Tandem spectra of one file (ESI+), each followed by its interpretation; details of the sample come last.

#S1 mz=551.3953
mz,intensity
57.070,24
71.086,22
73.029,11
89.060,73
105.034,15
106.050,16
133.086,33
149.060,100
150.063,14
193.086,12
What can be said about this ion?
Ranked ion formulas (unconfirmed): C32H55O7+ (score 0.23, explains 78%). Fragments with one fitting formula: 133.086 C6H13O3+, 106.050 C3H8NO3+, 89.060 C4H9O2+, 73.029 C3H5O2+, 71.086 C5H11+, 57.070 C4H9+. RT = 329 s

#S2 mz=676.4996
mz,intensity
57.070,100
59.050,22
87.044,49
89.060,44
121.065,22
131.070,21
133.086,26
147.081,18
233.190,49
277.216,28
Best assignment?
Ion C36H70NO10+, likely [M+NH4]+ of C36H66O10; structure open. RT = 375 s.
Assigned peaks: 57.070 C4H9+ | 59.050 C3H7O+ | 87.044 C4H7O2+ | 121.065 C8H9O+ | 131.070 C6H11O3+ | 147.081 C10H11O+ | 233.190 C16H25O+ | 277.216 C18H29O2+
Structure candidates for C36H66O10 [M+NH4]+, most likely first: CCCCCCCCCCCCc1ccc(OCCOCCOCCOCCOCCOCCOCCOCCOCCO)cc1: 0.07 | CCCCOCCOCCOCCOCCOCCOCCOCCOCCOCCOc1ccc(C(C)(C)CC(C)(C)C)cc1 (in silico): 0.05 | CCCCCCCCc1ccc(OCCOCCOCCOCCOCCOCCOCCOCCOCCOCCCC)cc1: 0.04 | not listed: 0.84

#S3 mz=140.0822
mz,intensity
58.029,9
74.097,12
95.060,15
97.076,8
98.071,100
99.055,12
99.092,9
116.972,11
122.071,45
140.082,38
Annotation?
Ion C6H10N3O+, likely [M+H]+ of C6H9N3O; structure open. RT = 436 s.
Assigned peaks: 58.029 C2H4NO+ loss of C4H6N2 | 95.060 C5H7N2+ loss of CH3NO | 97.076 C5H9N2+ loss of HNCO | 98.071 C4H8N3+ loss of C2H2O | 99.055 C4H7N2O+ loss of C2H3N | 122.071 C6H8N3+ loss of H2O | 140.082 C6H10N3O+ precursor

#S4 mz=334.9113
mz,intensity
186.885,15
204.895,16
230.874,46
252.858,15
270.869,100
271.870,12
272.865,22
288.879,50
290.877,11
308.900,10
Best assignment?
Likely inorganic or metal-containing ion. RT = 502 s

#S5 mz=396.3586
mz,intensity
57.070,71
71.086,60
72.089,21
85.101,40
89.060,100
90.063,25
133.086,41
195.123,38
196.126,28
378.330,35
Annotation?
Fragments with one fitting formula: 133.086 C6H13O3+, 89.060 C4H9O2+, 85.101 C6H13+, 71.086 C5H11+, 57.070 C4H9+. RT = 362 s

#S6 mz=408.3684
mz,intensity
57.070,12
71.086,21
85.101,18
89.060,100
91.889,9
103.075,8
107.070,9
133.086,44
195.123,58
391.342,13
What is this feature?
Tentatively 2-[2-[2-(2-tetradecoxyethoxy)ethoxy]ethoxy]ethanol, CCCCCCCCCCCCCCOCCOCCOCCOCCO or a related isomer (C22H46O5, [M+NH4]+). Likely class: Organooxygen compounds. RT = 407 s.
Assigned peaks: 57.070 C4H9+ | 71.086 C5H11+ | 85.101 C6H13+ | 103.075 C5H11O2+ | 107.070 C4H11O3+ | 195.123 C8H19O5+ | 391.342 C22H47O5+ loss of NH3
Structure candidates for C22H46O5 [M+NH4]+, most likely first: 2-[2-[2-(2-tetradecoxyethoxy)ethoxy]ethoxy]ethanol, CCCCCCCCCCCCCCOCCOCCOCCOCCO: 0.68 | not listed: 0.32

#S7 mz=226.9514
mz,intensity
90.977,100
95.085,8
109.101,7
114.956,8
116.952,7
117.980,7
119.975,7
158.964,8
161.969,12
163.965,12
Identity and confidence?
Likely inorganic or metal-containing ion. RT = 393 s

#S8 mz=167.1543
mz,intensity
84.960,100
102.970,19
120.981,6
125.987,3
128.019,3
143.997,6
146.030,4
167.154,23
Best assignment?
Best ion formula, uncertain: C10H19N2+. This spectrum alone may not be enough to confirm it. Much of the strong signal is not assigned to this ion. RT = 591 s

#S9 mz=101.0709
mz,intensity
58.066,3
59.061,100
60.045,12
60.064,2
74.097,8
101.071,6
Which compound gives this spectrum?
Ion C4H9N2O+, likely [M+H]+ of C4H8N2O; structure open. RT = 496 s.
Assigned peaks: 59.061 C2H7N2+ loss of C2H2O | 60.045 C2H6NO+ loss of C2H3N | 101.071 C4H9N2O+ precursor
Structure candidates for C4H8N2O [M+H]+, most likely first: N-(1-aminoethenyl)acetamide, C=C(N)NC(C)=O: 0.09 | N-(methyliminomethyl)acetamide, CN=CNC(C)=O: 0.07 | not listed: 0.84

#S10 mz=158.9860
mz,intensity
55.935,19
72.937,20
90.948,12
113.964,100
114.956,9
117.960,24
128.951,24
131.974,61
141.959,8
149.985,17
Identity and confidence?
Likely inorganic or metal-containing ion. RT = 503 s

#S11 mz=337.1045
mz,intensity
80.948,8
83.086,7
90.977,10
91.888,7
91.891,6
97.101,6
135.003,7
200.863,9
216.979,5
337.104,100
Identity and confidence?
Ion formula C18H18NaO5+; adduct and structure open. This ion alone may not settle the call. RT = 494 s

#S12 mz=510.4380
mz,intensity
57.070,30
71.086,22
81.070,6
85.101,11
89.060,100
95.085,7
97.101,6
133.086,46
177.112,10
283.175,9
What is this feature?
Tentatively CCCCCCCCCCCCCCCOCCOCCOCCOCCOCCOCCO or a related isomer (C27H56O7, [M+NH4]+). Likely class: Organooxygen compounds. RT = 420 s.
Assigned peaks: 57.070 C4H9+ | 71.086 C5H11+ | 81.070 C6H9+ | 85.101 C6H13+ | 95.085 C7H11+ | 97.101 C7H13+ | 283.175 C12H27O7+
Structure candidates for C27H56O7 [M+NH4]+, most likely first: CCCCCCCCCCCCCCCOCCOCCOCCOCCOCCOCCO: 0.38 | not listed: 0.62

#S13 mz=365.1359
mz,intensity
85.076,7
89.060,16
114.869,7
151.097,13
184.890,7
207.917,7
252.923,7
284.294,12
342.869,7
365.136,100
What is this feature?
Ion formula C20H22NaO5+; adduct and structure open. This ion alone may not settle the call. RT = 437 s

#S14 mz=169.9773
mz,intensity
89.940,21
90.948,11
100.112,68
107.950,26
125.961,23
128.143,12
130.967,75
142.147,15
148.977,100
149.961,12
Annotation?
Reads as iron adduct ion (FeC4H6N2O2+). RT = 594 s

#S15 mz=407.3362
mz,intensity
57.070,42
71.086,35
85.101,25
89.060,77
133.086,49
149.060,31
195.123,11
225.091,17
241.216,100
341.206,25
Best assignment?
Ion formula C22H47O6+; adduct and structure open. Likely class: Organooxygen compounds. RT = 346 s.
Assigned peaks: 57.070 C4H9+ | 71.086 C5H11+ | 85.101 C6H13+ | 195.123 C8H19O5+

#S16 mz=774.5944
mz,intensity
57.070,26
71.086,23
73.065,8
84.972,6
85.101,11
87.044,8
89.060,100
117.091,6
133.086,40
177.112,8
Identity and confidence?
Tentatively CCCCCCCCCCCCCCCOCCOCCOCCOCCOCCOCCOCCOCCOCCOCCOCCOCCO or a related isomer (C39H80O13, [M+NH4]+). Likely class: Organooxygen compounds. RT = 409 s.
Assigned peaks: 57.070 C4H9+ | 71.086 C5H11+ | 73.065 C4H9O+ | 85.101 C6H13+ | 87.044 C4H7O2+ | 89.060 C4H9O2+ | 117.091 C6H13O2+ | 133.086 C6H13O3+ | 177.112 C8H17O4+
Structure candidates for C39H80O13 [M+NH4]+, most likely first: CCCCCCCCCCCCCCCOCCOCCOCCOCCOCCOCCOCCOCCOCCOCCOCCOCCO: 0.54 | not listed: 0.46

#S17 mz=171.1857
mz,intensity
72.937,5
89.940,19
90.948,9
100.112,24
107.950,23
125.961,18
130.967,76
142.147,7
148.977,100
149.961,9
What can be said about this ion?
Best ion formula, uncertain: C10H23N2+. This spectrum alone may not be enough to confirm it. Much of the strong signal is not assigned to this ion. RT = 523 s

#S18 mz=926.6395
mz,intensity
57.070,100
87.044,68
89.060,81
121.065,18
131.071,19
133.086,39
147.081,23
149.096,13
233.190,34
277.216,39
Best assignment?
Fragments with one fitting formula: 149.096 C10H13O+, 133.086 C6H13O3+, 131.071 C6H11O3+, 121.065 C8H9O+, 89.060 C4H9O2+, 87.044 C4H7O2+, 57.070 C4H9+. RT = 352 s

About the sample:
Source: Homo sapiens
Mass spectrometer: Q Exactive
Preparation in this study: Swab extracts dissolved in methanol:water (50:50); 5 ul injection; Q Exactive Thermo mass spectrometer, LC-MS/MS.
Study design: Pilot test of skin swab samples from people analysed by untargeted LC-MS/MS.
Extract: methanol:water (50:50)
Material: skin swab
Method: Q Exactive, LC-MS/MS
Title: CMI Loreal pilot swab samples test
